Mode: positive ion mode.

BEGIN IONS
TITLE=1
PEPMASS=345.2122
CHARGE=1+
55.054 7 C4H7+
70.065 52 C4H8N+
72.081 100 C4H10N+
84.044 7 C4H6NO+
84.081 40 C5H10N+
86.096 90 C5H12N+
91.054 9 C7H7+
116.070 6 C5H10NO2+
122.071 12 C6H8N3+
129.102 31 C6H13N2O+
133.060 19 C4H9N2O3+
136.076 35 C8H10NO+
147.076 9 C5H11N2O3+
171.149 14 C9H19N2O+
185.165 36 C10H21N2O+
199.144 11 C10H19N2O2+
213.159 26 C11H21N2O2+
247.101 15
END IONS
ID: Ion C15H29N4O5+, likely [M+H]+ of C15H28N4O5; structure open. Confidence 0.79. Retention time: 0.5 min.

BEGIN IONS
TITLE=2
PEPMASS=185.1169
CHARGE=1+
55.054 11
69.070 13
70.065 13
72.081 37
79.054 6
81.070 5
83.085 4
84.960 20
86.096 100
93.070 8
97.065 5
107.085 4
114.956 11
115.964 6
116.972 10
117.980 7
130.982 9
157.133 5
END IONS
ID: Low-mass fragments fit 93.070 C7H9+, 81.070 C6H9+, 79.054 C6H7+, 69.070 C5H9+, 55.054 C4H7+. No confident formula. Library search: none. Retention time: 0.8 min.

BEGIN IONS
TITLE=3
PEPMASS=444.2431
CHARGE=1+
60.044 3
70.065 100 C4H8N+
72.081 22 C4H10N+
84.044 12 C4H6NO+
84.081 31 C5H10N+
86.096 57 C5H12N+
87.055 3
101.071 6 C4H9N2O+
110.071 8 C5H8N3+
115.086 3
116.070 10 C5H10NO2+
129.102 17 C6H13N2O+
130.050 7 C5H8NO3+
147.076 6 C5H11N2O3+
152.056 18 C5H6N5O+
157.097 6 C7H13N2O2+
230.114 8
258.144 11 C11H20N3O4+
END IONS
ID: Ion C19H34N5O7+, likely [M+H]+ of C19H33N5O7; structure open. Confidence 0.90. Retention time: 0.9 min.

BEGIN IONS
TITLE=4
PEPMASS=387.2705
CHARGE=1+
60.056 9
70.065 100 C4H8N+
71.049 6 C4H7O+
72.081 18 C4H10N+
84.044 5 C4H6NO+
84.081 9 C5H10N+
86.096 15 C5H12N+
112.087 17 C5H10N3+
129.102 6 C6H13N2O+
140.082 4 C6H10N3O+
141.102 7 C7H13N2O+
157.108 6 C6H13N4O+
169.097 7 C8H13N2O2+
169.133 9 C9H17N2O+
211.155 19 C10H19N4O+
257.160 6 C11H21N4O3+
274.187 9 C11H24N5O3+
387.270 85 C17H35N6O4+ (precursor)
END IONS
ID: Ion C17H35N6O4+, likely [M+H]+ of C17H34N6O4; structure open. Likely class: Polypeptides. Confidence 0.97. Retention time: 1.1 min.
Candidates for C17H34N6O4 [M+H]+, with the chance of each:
  Arg-Val-Ile, CCC(C)C(NC(=O)C(NC(=O)C(N)CCCN=C(N)N)C(C)C)C(=O)O (17%)
  Arg-Val-Leu, CC(C)CC(NC(=O)C(NC(=O)C(N)CCCN=C(N)N)C(C)C)C(=O)O (9%)
  none of these (74%)

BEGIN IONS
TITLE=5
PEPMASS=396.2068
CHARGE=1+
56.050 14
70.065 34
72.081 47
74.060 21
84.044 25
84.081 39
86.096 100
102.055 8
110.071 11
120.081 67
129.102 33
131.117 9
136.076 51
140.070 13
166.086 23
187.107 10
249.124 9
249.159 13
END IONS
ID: Low-mass fragments fit 140.070 C7H10NO2+, 136.076 C8H10NO+, 131.117 C6H15N2O+, 129.102 C6H13N2O+, 120.081 C8H10N+, 110.071 C5H8N3+, 102.055 C4H8NO2+, 86.096 C5H12N+, 84.081 C5H10N+, 84.044 C4H6NO+, 74.060 C3H8NO+, 72.081 C4H10N+, 70.065 C4H8N+, 56.050 C3H6N+. Commonly read as 136.076 (tyrosine immonium), 120.081 (phenylalanine immonium), 86.096 (leucine or isoleucine immonium), though other structures fit. No confident formula. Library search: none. Retention time: 1.5 min.

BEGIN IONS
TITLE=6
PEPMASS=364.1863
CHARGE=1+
56.050 4 C3H6N+
70.065 100 C4H8N+
72.081 16 C4H10N+
74.060 5 C3H8NO+
84.044 7 C4H6NO+
84.081 12 C5H10N+
86.096 27 C5H12N+
104.053 3
110.071 6 C5H8N3+
116.070 4 C5H10NO2+
120.081 24 C8H10N+
129.102 8 C6H13N2O+
199.107 4
217.118 17 C9H17N2O4+
217.135 7
245.129 8 C14H17N2O2+
263.139 4
364.186 10 C18H26N3O5+ (precursor)
END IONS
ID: Ion C18H26N3O5+, likely [M+H]+ of C18H25N3O5; structure open. A better scan would help confirm this. Confidence 0.87. Retention time: 2.2 min.

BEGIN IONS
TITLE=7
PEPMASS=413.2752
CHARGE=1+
70.065 100 C4H8N+
72.081 23 C4H10N+
75.055 4 C2H7N2O+
84.044 6 C4H6NO+
84.081 7 C5H10N+
86.096 89 C5H12N+
110.071 5 C5H8N3+
116.070 5 C5H10NO2+
120.081 35 C8H10N+
121.084 12
130.086 73 C6H12NO2+
143.118 22 C7H15N2O+
171.113 7 C8H15N2O2+
183.149 5 C10H19N2O+
219.148 4 C13H19N2O+
220.152 7
243.170 16 C12H23N2O3+
284.196 4 C14H26N3O3+
END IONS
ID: Ion C20H37N4O5+, likely [M+H]+ of C20H36N4O5; structure open. Likely class: Polypeptides. A better scan would help confirm this. Confidence 0.89. Retention time: 2.4 min.

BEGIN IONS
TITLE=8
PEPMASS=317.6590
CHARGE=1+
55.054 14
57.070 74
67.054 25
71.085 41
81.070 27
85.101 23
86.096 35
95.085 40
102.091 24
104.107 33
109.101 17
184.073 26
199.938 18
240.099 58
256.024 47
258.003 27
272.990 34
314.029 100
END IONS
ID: Low-mass fragments fit 109.101 C8H13+, 104.107 C5H14NO+, 102.091 C5H12NO+, 95.085 C7H11+, 86.096 C5H12N+, 85.101 C6H13+, 81.070 C6H9+, 71.085 C5H11+, 67.054 C5H7+, 57.070 C4H9+, 55.054 C4H7+. Commonly read as 104.107 (choline), though other structures fit. No confident formula. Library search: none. Retention time: 2.9 min.

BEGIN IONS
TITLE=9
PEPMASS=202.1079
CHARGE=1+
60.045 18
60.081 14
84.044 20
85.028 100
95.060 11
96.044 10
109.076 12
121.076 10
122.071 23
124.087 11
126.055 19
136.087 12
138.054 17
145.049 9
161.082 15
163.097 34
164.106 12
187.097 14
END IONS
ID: The ion is C10H12N5+. A better scan would help confirm this. Retention time: 4.0 min.

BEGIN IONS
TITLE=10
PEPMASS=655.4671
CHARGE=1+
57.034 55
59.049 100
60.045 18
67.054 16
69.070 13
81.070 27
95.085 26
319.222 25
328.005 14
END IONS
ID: Low-mass fragments fit 95.085 C7H11+, 81.070 C6H9+, 69.070 C5H9+, 67.054 C5H7+, 60.045 C2H6NO+, 59.049 C3H7O+, 57.034 C3H5O+. Formula candidates: C39H63N2O6+ (score 0.39, explains 92%). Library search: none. Retention time: 4.3 min.

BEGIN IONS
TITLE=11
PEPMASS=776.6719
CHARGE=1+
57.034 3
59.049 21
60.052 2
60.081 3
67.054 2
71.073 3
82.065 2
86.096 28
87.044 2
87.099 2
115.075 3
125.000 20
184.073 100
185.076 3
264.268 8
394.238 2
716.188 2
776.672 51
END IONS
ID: Low-mass fragments fit 86.096 C5H12N+, 59.049 C3H7O+. No confident formula. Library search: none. Retention time: 4.5 min.

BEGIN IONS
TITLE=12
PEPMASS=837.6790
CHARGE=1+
67.054 5 C5H7+
69.070 5 C5H9+
71.073 19
79.054 5 C6H7+
81.070 5 C6H9+
83.085 3
86.096 100 C5H12N+
87.100 1
91.054 1
93.070 4 C7H9+
95.085 3
146.981 49 C2H5NaO4P+
184.073 3
264.268 3
392.388 5 C26H50NO+
654.613 34 C42H81NNaO2+
778.604 45 C44H86NNaO6P+ (C3H9N lost)
837.677 19 C47H95N2NaO6P+ (precursor)
END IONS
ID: Ion C47H95N2NaO6P+, likely [M+Na]+ of C47H95N2O6P; structure open. Likely class: Sphingolipids. Confidence 0.84. Retention time: 5.6 min.

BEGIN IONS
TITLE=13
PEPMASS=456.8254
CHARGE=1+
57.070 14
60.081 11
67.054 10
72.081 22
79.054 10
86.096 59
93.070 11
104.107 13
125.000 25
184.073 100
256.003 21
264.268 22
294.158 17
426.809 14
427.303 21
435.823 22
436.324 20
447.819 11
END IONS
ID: Low-mass fragments fit 104.107 C5H14NO+, 93.070 C7H9+, 86.096 C5H12N+, 79.054 C6H7+, 72.081 C4H10N+, 67.054 C5H7+, 60.081 C3H10N+, 57.070 C4H9+. No confident formula. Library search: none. Retention time: 5.8 min.

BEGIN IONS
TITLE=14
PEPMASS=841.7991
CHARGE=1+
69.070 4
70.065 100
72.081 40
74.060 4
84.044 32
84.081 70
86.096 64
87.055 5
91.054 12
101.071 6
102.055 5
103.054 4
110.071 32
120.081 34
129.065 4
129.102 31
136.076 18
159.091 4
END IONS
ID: Low-mass fragments fit 136.076 C8H10NO+, 129.102 C6H13N2O+, 120.081 C8H10N+, 110.071 C5H8N3+, 101.071 C4H9N2O+, 91.054 C7H7+, 87.055 C3H7N2O+, 86.096 C5H12N+, 84.081 C5H10N+, 84.044 C4H6NO+, 72.081 C4H10N+, 70.065 C4H8N+. Commonly read as 136.076 (tyrosine immonium), 120.081 (phenylalanine immonium), 110.071 (histidine immonium), though other structures fit. No confident formula. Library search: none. Retention time: 6.0 min.

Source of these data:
Source: Mus musculus
Mass spectrometer: Q Exactive
Stomach position: middle
Time: 12 days
Material: stomach tissue
Health: uninfected
Method: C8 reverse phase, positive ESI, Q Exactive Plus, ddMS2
Study: Mice GIMap Stomach Positive
